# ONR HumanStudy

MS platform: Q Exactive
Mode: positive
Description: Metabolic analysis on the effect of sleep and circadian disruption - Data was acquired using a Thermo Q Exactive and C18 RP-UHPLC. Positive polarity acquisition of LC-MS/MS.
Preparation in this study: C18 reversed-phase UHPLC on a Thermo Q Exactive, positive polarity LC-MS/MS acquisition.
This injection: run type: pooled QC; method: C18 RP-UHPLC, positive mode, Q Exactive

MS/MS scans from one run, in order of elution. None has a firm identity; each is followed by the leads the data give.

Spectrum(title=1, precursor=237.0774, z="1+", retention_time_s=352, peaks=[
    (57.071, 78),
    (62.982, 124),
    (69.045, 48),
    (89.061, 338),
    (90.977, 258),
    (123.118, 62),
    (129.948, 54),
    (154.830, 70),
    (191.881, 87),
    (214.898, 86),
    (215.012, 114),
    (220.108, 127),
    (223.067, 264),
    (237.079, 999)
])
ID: Not annotated.

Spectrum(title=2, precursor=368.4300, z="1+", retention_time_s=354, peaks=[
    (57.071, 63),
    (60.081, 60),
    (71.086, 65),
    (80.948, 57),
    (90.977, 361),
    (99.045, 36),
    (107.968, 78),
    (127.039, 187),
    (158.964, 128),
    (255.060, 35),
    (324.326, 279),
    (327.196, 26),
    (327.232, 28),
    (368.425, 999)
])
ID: No confident match or formula.

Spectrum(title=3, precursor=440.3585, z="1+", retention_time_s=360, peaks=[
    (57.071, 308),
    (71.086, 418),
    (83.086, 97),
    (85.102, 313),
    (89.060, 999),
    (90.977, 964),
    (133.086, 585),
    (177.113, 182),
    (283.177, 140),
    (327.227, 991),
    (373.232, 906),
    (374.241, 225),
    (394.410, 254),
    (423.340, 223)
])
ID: Ion C22H50NO7+, likely [M+NH4]+ of C22H46O7; structure open.

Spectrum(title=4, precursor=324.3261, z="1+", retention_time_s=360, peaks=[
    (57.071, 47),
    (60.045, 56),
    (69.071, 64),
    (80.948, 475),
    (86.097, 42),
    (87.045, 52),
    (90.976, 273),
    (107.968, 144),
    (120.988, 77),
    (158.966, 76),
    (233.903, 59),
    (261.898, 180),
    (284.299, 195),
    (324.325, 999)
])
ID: Ion formula C21H42NO+; adduct and structure open. This scan alone may not settle the call. Some main peaks are unassigned, so the spectrum may be mixed.

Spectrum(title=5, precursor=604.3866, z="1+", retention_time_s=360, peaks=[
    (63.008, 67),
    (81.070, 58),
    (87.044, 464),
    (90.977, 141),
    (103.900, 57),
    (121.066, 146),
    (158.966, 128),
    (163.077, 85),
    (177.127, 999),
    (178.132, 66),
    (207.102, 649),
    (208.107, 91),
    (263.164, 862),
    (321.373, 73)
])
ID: Tentatively Cc1cc(CCC(=O)OCCOCCOCCOC(=O)CCc2cc(C)c(O)c(C(C)(C)C)c2)cc(C(C)(C)C)c1O (C34H50O8, [M+NH4]+). Likely class: Benzene and substituted derivatives.
Peak assignments: m/z 63.008 CH3O3+ | m/z 81.070 C6H9+ | m/z 87.044 C4H7O2+ | m/z 121.066 C8H9O+ | m/z 177.127 C12H17O+ | m/z 207.102 C12H15O3+ | m/z 263.164 C16H23O3+
Candidates for C34H50O8 [M+NH4]+, with the chance of each: 65% Cc1cc(CCC(=O)OCCOCCOCCOC(=O)CCc2cc(C)c(O)c(C(C)(C)C)c2)cc(C(C)(C)C)c1O | 35% not listed

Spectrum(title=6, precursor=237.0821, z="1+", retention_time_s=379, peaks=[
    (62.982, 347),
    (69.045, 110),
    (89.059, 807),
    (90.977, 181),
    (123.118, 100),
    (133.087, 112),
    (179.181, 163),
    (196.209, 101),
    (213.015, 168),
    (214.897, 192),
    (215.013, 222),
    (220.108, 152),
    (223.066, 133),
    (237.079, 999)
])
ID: No annotation.

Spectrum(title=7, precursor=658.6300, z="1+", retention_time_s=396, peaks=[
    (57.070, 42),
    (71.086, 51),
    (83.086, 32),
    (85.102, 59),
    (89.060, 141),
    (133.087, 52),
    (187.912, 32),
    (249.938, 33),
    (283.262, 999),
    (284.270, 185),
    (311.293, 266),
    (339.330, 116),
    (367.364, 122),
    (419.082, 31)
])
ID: Tentative formulas, best first: C40H84NO5+ (score 0.19, explains 60%).

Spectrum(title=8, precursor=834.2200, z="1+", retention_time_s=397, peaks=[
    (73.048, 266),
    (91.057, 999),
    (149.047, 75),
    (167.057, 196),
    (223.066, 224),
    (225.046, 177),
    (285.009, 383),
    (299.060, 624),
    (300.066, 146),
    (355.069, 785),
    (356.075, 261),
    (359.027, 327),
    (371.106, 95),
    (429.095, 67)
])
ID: Reads as siloxane background ion.

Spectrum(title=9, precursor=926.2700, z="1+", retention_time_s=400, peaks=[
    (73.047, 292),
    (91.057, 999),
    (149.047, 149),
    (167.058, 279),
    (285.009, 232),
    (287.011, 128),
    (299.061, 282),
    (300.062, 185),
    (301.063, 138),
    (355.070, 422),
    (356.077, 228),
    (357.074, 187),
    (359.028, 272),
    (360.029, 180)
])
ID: Reads as siloxane background ion.

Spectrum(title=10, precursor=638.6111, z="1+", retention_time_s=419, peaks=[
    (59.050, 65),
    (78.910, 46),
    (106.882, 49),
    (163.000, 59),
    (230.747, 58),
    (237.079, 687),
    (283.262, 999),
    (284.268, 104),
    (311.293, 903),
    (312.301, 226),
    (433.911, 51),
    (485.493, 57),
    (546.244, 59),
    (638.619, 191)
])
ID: Ion formula probably C40H80NO4+.
Peak assignments: m/z 59.050 C3H7O+ | m/z 283.262 C18H35O2+ | m/z 311.293 C20H39O2+ | m/z 485.493 C31H65O3+ (loss of C9H15NO)

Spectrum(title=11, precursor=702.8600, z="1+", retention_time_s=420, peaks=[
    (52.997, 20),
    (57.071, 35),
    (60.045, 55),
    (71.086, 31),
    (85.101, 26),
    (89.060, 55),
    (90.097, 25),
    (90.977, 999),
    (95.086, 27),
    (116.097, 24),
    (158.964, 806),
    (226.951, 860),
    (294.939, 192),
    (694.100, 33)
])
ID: Not annotated.

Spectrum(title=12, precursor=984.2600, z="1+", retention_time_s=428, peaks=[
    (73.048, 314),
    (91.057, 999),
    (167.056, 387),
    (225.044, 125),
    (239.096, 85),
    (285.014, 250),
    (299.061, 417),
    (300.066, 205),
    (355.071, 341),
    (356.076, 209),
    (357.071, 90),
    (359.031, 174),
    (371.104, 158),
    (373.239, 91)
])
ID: Reads as siloxane background ion.

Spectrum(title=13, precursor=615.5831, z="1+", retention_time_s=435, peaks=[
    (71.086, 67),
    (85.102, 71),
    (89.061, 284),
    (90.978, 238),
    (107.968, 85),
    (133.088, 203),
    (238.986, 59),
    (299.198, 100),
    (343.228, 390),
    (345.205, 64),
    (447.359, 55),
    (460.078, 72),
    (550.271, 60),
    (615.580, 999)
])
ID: Ion formula probably C38H76N2NaO2+. Another ion of the same compound would help confirm this.

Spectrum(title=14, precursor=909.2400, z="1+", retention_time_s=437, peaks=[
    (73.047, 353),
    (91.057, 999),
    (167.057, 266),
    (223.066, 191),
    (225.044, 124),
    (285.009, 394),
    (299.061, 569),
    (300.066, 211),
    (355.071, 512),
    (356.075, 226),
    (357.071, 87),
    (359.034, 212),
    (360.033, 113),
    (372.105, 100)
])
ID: Reads as siloxane background ion.

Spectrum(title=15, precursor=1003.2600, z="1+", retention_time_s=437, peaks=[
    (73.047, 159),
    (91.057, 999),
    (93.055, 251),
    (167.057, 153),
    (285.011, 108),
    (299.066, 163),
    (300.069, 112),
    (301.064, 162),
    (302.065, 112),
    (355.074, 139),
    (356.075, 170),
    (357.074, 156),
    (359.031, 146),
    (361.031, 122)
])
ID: Not annotated.

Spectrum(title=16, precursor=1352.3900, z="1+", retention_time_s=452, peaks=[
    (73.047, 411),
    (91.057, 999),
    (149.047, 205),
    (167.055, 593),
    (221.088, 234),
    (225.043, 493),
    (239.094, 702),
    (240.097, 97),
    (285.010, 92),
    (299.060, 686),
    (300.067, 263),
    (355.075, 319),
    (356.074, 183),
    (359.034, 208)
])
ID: Reads as siloxane background ion.

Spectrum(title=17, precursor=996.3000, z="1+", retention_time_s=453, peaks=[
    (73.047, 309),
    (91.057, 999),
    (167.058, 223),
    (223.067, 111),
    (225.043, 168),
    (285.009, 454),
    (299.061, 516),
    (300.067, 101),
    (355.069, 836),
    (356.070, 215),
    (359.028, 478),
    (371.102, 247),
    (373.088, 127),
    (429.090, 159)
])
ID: Reads as siloxane background ion.

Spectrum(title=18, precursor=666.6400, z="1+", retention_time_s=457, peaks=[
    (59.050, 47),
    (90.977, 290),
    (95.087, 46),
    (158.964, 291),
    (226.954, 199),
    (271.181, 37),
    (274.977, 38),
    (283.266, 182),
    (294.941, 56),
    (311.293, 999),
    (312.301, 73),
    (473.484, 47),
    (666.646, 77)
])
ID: Tentatively dimethylbis[2-(octadecanoyloxy)ethyl]azanium, CCCCCCCCCCCCCCCCCC(=O)OCC[N+](C)(C)CCOC(=O)CCCCCCCCCCCCCCCCC or a related isomer (C42H84NO4, [M]+).
Peak assignments: m/z 59.050 C3H7O+ | m/z 95.087 C7H11+ | m/z 311.293 C20H39O2+ | m/z 666.646 precursor
Candidates for C42H84NO4 [M]+, with the chance of each: 52% dimethylbis[2-(octadecanoyloxy)ethyl]azanium, CCCCCCCCCCCCCCCCCC(=O)OCC[N+](C)(C)CCOC(=O)CCCCCCCCCCCCCCCCC | 48% not listed

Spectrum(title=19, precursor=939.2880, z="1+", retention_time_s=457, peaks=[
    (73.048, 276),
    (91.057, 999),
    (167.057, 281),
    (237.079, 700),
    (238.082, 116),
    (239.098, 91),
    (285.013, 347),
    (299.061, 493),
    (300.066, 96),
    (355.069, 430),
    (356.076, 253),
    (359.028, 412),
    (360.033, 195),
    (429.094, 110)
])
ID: Reads as siloxane background ion.

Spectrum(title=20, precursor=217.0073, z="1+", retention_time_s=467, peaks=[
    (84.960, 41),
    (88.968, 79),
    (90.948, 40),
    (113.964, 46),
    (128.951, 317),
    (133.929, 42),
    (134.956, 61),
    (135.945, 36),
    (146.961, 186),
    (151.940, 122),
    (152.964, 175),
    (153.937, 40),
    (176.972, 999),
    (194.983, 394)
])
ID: Reads as inorganic or metal-containing ion.

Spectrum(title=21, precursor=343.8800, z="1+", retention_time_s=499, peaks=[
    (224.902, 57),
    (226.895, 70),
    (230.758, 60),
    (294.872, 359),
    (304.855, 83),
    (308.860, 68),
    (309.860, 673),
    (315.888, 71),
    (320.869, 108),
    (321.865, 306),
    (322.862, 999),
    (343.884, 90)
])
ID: Reads as inorganic or metal-containing ion.

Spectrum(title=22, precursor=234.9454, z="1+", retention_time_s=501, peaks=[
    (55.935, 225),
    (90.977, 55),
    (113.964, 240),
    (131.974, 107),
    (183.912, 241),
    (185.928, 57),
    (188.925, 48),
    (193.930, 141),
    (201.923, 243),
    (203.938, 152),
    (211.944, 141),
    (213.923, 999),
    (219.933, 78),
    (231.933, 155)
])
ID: Reads as inorganic or metal-containing ion.

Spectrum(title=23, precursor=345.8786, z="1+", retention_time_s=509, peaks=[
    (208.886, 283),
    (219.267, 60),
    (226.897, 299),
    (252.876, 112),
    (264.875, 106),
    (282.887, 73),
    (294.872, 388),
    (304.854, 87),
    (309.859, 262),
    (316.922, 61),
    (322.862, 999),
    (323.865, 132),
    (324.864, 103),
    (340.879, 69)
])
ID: Reads as inorganic or metal-containing ion.

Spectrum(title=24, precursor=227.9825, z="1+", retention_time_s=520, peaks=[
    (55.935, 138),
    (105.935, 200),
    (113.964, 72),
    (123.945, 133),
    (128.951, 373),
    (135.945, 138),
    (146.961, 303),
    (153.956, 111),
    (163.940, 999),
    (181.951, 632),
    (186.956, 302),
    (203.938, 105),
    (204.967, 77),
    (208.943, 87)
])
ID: Reads as inorganic or metal-containing ion.
